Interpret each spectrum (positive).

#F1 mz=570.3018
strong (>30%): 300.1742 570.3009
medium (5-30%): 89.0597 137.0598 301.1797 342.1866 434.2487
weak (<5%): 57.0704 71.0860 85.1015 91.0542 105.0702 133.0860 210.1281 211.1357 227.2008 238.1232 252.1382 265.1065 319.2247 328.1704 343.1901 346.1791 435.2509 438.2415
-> Fragments with one fitting formula: 133.0860 C6H13O3+, 89.0597 C4H9O2+, 71.0860 C5H11+. Commonly read as 133.0860 (polyethylene glycol unit), 89.0597 (polyethylene glycol unit), though other structures fit. It comes off at 13.1 min.

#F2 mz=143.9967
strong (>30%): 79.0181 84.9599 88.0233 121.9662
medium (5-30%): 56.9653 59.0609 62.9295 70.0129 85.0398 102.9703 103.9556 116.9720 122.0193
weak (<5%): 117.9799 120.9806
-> Fragments with one fitting formula: 79.0181 C5H3O+. It comes off at 13.1 min.

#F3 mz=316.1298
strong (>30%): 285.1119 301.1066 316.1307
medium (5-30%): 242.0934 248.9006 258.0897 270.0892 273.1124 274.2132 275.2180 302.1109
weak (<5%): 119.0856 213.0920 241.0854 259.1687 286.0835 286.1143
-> Formula candidates: C16H18N3O4+, score 0.68; C14H23NO5P+, score 0.10. If right, neutral C16H17N3O4, [M+H]+. It comes off at 13.1 min.

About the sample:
MS platform: Q-Exactive plus
This injection: dose: concentration level 1; run type: standard; material: NIH standard mixture; method: MS1 resolution 17K, TOP8
Title: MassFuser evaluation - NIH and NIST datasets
